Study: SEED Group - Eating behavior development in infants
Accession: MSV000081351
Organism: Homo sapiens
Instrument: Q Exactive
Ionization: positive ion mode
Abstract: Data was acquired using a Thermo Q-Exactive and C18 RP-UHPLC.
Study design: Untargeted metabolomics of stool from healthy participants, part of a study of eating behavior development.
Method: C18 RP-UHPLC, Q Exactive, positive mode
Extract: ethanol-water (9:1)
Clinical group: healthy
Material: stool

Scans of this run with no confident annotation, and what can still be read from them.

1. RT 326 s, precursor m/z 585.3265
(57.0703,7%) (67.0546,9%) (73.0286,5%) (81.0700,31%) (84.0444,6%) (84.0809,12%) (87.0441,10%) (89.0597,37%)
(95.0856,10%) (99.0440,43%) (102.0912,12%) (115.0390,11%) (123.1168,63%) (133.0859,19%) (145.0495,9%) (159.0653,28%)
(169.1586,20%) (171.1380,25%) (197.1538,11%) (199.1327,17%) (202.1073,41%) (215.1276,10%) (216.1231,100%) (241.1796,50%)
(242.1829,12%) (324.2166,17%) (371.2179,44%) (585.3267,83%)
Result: Small ions: 171.1380 C10H19O2+, 169.1586 C11H21O+, 159.0653 C7H11O4+, 145.0495 C6H9O4+, 123.1168 C9H15+, 115.0390 C5H7O3+, 102.0912 C5H12NO+, 99.0440 C5H7O2+, 95.0856 C7H11+, 89.0597 C4H9O2+, 87.0441 C4H7O2+, 84.0809 C5H10N+, 84.0444 C4H6NO+, 81.0700 C6H9+, 73.0286 C3H5O2+, 67.0546 C5H7+, 57.0703 C4H9+. No confident formula. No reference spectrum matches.

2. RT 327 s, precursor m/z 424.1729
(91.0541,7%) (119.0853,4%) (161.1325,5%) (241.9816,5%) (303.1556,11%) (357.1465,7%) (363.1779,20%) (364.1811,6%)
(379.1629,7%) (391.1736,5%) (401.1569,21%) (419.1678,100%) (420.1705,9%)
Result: Small ions: 161.1325 C12H17+, 91.0541 C7H7+. No confident formula. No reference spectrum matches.

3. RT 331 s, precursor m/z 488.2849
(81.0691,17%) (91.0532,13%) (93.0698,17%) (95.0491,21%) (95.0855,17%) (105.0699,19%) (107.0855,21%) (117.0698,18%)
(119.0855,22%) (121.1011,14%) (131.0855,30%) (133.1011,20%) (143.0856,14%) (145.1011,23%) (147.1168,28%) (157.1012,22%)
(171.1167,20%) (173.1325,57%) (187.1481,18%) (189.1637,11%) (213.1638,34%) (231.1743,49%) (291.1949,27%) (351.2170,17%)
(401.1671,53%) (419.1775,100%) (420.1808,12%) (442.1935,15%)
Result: Likely formula C24H38O9 ([M+NH4]+, ion C24H42NO9+). Estimated probability 0.90.
Annotated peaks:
  81.0691 C6H9+
  91.0532 C7H7+
  93.0698 C7H9+
  95.0491 C6H7O+
  95.0855 C7H11+
  105.0699 C8H9+
  107.0855 C8H11+
  117.0698 C9H9+
  119.0855 C9H11+
  121.1011 C9H13+
  131.0855 C10H11+
  143.0856 C11H11+
  145.1011 C11H13+
  147.1168 C11H15+
  157.1012 C12H13+
  171.1167 C13H15+
  173.1325 C13H17+
  187.1481 C14H19+
  189.1637 C14H21+
  213.1638 C16H21+
  231.1743 C16H23O+
  291.1949 C18H27O3+
  351.2170 C20H31O5+

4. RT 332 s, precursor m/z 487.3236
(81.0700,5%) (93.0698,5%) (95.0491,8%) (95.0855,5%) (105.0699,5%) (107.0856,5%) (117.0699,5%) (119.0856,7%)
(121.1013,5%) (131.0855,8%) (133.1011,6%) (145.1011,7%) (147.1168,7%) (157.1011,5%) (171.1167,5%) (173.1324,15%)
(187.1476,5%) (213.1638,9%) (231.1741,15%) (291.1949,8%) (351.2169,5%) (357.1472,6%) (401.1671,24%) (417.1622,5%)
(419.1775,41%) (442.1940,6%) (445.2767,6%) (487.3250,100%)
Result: Likely formula C24H48O8 ([M+Na]+, ion C24H48NaO8+). Another ion of the same compound would help confirm this. Estimated probability 0.81.
Annotated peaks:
  81.0700 C6H9+
  93.0698 C7H9+
  95.0491 C6H7O+
  95.0855 C7H11+
  105.0699 C8H9+
  107.0856 C8H11+
  117.0699 C9H9+
  119.0856 C9H11+
  121.1013 C9H13+
  131.0855 C10H11+
  145.1011 C11H13+
  147.1168 C11H15+
  157.1011 C12H13+
  171.1167 C13H15+
  173.1324 C13H17+
  187.1476 C14H19+
  213.1638 C16H21+
  231.1741 C16H23O+
  445.2767 C21H42NaO8+ (C3H6 lost)
  487.3250 C24H48NaO8+ precursor

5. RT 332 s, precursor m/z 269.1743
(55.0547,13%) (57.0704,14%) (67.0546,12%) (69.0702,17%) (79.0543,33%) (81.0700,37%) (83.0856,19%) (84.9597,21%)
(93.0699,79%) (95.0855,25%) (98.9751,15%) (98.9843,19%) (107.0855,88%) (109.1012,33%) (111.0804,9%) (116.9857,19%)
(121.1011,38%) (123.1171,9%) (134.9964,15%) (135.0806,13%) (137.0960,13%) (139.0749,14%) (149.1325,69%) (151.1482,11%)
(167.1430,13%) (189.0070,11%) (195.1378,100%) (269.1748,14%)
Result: Likely formula C15H24O4 ([M+H]+, ion C15H25O4+). Estimated probability 0.75.
Annotated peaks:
  55.0547 C4H7+
  57.0704 C4H9+
  67.0546 C5H7+
  69.0702 C5H9+
  79.0543 C6H7+
  81.0700 C6H9+
  83.0856 C6H11+
  93.0699 C7H9+
  95.0855 C7H11+
  107.0855 C8H11+
  109.1012 C8H13+
  111.0804 C7H11O+
  121.1011 C9H13+
  123.1171 C9H15+
  135.0806 C9H11O+
  137.0960 C9H13O+
  139.0749 C8H11O2+
  149.1325 C11H17+
  151.1482 C11H19+
  167.1430 C11H19O+
  195.1378 C12H19O2+ (C3H6O2 lost)
  269.1748 C15H25O4+ precursor

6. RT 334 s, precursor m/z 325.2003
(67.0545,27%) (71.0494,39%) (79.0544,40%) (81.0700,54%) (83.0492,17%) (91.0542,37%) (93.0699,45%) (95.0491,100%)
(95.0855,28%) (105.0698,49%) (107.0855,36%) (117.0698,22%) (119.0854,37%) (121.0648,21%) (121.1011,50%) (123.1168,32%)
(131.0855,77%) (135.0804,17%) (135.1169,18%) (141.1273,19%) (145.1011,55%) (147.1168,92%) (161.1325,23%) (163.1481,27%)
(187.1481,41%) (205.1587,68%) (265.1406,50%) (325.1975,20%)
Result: Ion formula probably C18H29O5+. This scan alone may not settle the call. Estimated probability 0.77.
Annotated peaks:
  67.0545 C5H7+
  71.0494 C4H7O+
  79.0544 C6H7+
  81.0700 C6H9+
  83.0492 C5H7O+
  91.0542 C7H7+
  93.0699 C7H9+
  95.0491 C6H7O+
  95.0855 C7H11+
  105.0698 C8H9+
  107.0855 C8H11+
  117.0698 C9H9+
  119.0854 C9H11+
  121.0648 C8H9O+
  121.1011 C9H13+
  123.1168 C9H15+
  131.0855 C10H11+
  135.0804 C9H11O+
  135.1169 C10H15+
  141.1273 C9H17O+
  145.1011 C11H13+
  147.1168 C11H15+
  161.1325 C12H17+
  163.1481 C12H19+
  187.1481 C14H19+
  205.1587 C14H21O+
  325.1975 C18H29O5+ precursor

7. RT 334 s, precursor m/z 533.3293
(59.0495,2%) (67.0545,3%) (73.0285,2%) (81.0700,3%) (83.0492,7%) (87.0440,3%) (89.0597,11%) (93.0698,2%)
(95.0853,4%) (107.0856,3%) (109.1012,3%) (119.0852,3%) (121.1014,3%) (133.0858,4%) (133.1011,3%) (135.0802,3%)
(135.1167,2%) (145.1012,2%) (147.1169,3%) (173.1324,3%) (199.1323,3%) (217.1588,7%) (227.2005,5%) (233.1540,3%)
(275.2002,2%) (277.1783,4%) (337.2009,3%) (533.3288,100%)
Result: Likely formula C25H50O10 ([M+Na]+, ion C25H50NaO10+). Another ion of the same compound would help confirm this. Estimated probability 0.79.
Annotated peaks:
  59.0495 C3H7O+
  67.0545 C5H7+
  73.0285 C3H5O2+
  81.0700 C6H9+
  83.0492 C5H7O+
  87.0440 C4H7O2+
  89.0597 C4H9O2+
  93.0698 C7H9+
  95.0853 C7H11+
  107.0856 C8H11+
  109.1012 C8H13+
  119.0852 C9H11+
  121.1014 C9H13+
  135.0802 C9H11O+
  135.1167 C10H15+
  145.1012 C11H13+
  147.1169 C11H15+
  173.1324 C13H17+
  199.1323 C11H19O3+
  217.1588 C15H21O+
  227.2005 C14H27O2+
  233.1540 C15H21O2+
  275.2002 C18H27O2+
  533.3288 C25H50NaO10+ precursor

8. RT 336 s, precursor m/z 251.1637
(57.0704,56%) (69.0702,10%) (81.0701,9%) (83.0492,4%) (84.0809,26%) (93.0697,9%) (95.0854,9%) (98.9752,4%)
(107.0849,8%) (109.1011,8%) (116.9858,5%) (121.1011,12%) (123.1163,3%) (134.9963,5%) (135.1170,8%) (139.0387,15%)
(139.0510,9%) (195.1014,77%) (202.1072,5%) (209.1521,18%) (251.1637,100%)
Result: Losses from the precursor: C2H2O to 209.1521, C4H8 to 195.1014. Small ions: 139.0387 C7H7O3+, 135.1170 C10H15+, 121.1011 C9H13+, 109.1011 C8H13+, 107.0849 C8H11+, 95.0854 C7H11+, 93.0697 C7H9+, 84.0809 C5H10N+, 81.0701 C6H9+, 69.0702 C5H9+, 57.0704 C4H9+. No confident formula. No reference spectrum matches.

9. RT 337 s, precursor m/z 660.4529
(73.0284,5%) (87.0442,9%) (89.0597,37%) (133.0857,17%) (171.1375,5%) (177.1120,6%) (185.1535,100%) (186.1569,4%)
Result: Likely CCCCCCCCC(=O)OCCOCCOCCOCCOCCOCCOCCOCCOCCOCCOCCO (C31H62O13, [M+NH4]+). Class: Fatty Acyls. Estimated probability 0.70.
Structure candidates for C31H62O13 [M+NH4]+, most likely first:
  CCCCCCCCC(=O)OCCOCCOCCOCCOCCOCCOCCOCCOCCOCCOCCO, p=70%
  none of these, p=30%
Annotated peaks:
  73.0284 C3H5O2+
  87.0442 C4H7O2+
  89.0597 C4H9O2+
  171.1375 C10H19O2+
  177.1120 C8H17O4+
  185.1535 C11H21O2+

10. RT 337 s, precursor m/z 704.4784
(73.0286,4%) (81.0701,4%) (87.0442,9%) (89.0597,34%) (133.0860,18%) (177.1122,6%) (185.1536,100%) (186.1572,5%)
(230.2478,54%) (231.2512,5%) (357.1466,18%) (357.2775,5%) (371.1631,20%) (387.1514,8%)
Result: Ion formula C33H70NO14+; adduct and structure open. This scan alone may not settle the call. Estimated probability 0.96.
Annotated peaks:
  73.0286 C3H5O2+
  81.0701 C6H9+
  87.0442 C4H7O2+
  89.0597 C4H9O2+
  177.1122 C8H17O4+
  185.1536 C11H21O2+
  230.2478 C14H32NO+
  357.2775 C24H37O2+

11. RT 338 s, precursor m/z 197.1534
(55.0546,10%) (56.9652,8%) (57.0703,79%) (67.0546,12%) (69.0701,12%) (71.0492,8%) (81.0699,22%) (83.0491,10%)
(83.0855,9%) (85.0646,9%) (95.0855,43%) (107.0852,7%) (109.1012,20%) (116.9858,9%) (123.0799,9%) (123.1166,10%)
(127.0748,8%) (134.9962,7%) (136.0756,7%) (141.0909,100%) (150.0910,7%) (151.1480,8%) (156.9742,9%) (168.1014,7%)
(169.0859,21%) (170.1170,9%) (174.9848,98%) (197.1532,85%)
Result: Likely formula C12H20O2 ([M+H]+, ion C12H21O2+). Estimated probability 0.89.
Annotated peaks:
  55.0546 C4H7+
  57.0703 C4H9+
  67.0546 C5H7+
  69.0701 C5H9+
  71.0492 C4H7O+
  81.0699 C6H9+
  83.0491 C5H7O+
  83.0855 C6H11+
  85.0646 C5H9O+
  95.0855 C7H11+
  107.0852 C8H11+ (C4H10O2 lost)
  109.1012 C8H13+ (C4H8O2 lost)
  123.0799 C8H11O+ (C4H10O lost)
  123.1166 C9H15+ (C3H6O2 lost)
  127.0748 C7H11O2+ (C5H10 lost)
  141.0909 C8H13O2+ (C4H8 lost)
  151.1480 C11H19+ (CH2O2 lost)
  197.1532 C12H21O2+ precursor

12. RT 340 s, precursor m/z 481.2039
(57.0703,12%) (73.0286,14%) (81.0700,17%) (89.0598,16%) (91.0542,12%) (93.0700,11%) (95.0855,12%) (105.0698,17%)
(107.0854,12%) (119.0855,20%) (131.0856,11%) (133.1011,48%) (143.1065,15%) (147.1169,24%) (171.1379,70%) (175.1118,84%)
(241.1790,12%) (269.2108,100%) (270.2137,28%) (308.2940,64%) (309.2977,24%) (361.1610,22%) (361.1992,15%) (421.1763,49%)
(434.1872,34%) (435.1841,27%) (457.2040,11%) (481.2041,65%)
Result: Likely formula C22H34O10 ([M+Na]+, ion C22H34NaO10+). Estimated probability 0.73.
Annotated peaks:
  57.0703 C4H9+
  73.0286 C3H5O2+
  81.0700 C6H9+
  89.0598 C4H9O2+
  91.0542 C7H7+
  93.0700 C7H9+
  95.0855 C7H11+
  105.0698 C8H9+
  107.0854 C8H11+
  119.0855 C9H11+
  131.0856 C10H11+
  143.1065 C8H15O2+
  147.1169 C11H15+
  171.1379 C10H19O2+
  175.1118 C12H15O+
  241.1790 C14H25O3+
  269.2108 C16H29O3+
  361.1610 C18H26NaO6+
  361.1992 C19H30NaO5+
  481.2041 C22H34NaO10+ precursor

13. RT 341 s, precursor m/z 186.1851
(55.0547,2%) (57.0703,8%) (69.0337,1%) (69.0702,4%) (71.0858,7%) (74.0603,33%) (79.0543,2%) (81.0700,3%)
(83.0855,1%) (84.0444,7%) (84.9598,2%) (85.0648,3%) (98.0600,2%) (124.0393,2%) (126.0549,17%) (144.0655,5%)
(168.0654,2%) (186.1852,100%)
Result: Likely formula C11H23NO ([M+H]+, ion C11H24NO+). Estimated probability 0.87.
Annotated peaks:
  55.0547 C4H7+
  57.0703 C4H9+
  69.0337 C4H5O+
  69.0702 C5H9+
  71.0858 C5H11+
  74.0603 C3H8NO+
  79.0543 C6H7+
  81.0700 C6H9+
  83.0855 C6H11+
  85.0648 C5H9O+
  186.1852 C11H24NO+ precursor

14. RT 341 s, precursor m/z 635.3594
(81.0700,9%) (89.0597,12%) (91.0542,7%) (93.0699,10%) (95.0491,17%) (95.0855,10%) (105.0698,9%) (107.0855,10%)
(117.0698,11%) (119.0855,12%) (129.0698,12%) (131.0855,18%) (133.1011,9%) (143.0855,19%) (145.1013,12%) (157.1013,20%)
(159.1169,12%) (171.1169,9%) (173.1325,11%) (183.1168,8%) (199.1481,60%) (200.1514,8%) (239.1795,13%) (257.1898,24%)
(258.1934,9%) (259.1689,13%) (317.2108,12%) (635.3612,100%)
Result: Likely formula C29H56O13 ([M+Na]+, ion C29H56NaO13+). Another ion of the same compound would help confirm this. Estimated probability 0.81.
Annotated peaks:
  81.0700 C6H9+
  89.0597 C4H9O2+
  91.0542 C7H7+
  93.0699 C7H9+
  95.0491 C6H7O+
  95.0855 C7H11+
  105.0698 C8H9+
  107.0855 C8H11+
  117.0698 C9H9+
  119.0855 C9H11+
  129.0698 C10H9+
  131.0855 C10H11+
  143.0855 C11H11+
  145.1013 C11H13+
  157.1013 C12H13+
  159.1169 C12H15+
  171.1169 C13H15+
  173.1325 C13H17+
  183.1168 C14H15+
  199.1481 C15H19+
  239.1795 C18H23+
  257.1898 C18H25O+
  259.1689 C17H23O2+
  317.2108 C20H29O3+
  635.3612 C29H56NaO13+ precursor

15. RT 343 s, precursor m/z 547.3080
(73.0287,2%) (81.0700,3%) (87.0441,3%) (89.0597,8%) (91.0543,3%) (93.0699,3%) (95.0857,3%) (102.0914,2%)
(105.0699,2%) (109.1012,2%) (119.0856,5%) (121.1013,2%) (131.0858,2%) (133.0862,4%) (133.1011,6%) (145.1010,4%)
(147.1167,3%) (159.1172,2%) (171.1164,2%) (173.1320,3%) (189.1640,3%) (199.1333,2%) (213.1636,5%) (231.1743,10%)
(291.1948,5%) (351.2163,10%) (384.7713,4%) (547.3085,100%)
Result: Likely formula C25H48O11 ([M+Na]+, ion C25H48NaO11+). Another ion of the same compound would help confirm this. Estimated probability 0.89.
Annotated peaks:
  73.0287 C3H5O2+
  81.0700 C6H9+
  87.0441 C4H7O2+
  89.0597 C4H9O2+
  91.0543 C7H7+
  93.0699 C7H9+
  95.0857 C7H11+
  105.0699 C8H9+
  109.1012 C8H13+
  119.0856 C9H11+
  121.1013 C9H13+
  131.0858 C10H11+
  145.1010 C11H13+
  147.1167 C11H15+
  159.1172 C12H15+
  171.1164 C13H15+
  173.1320 C13H17+
  189.1640 C14H21+
  199.1333 C11H19O3+
  213.1636 C16H21+
  231.1743 C16H23O+
  291.1948 C18H27O3+
  547.3085 C25H48NaO11+ precursor
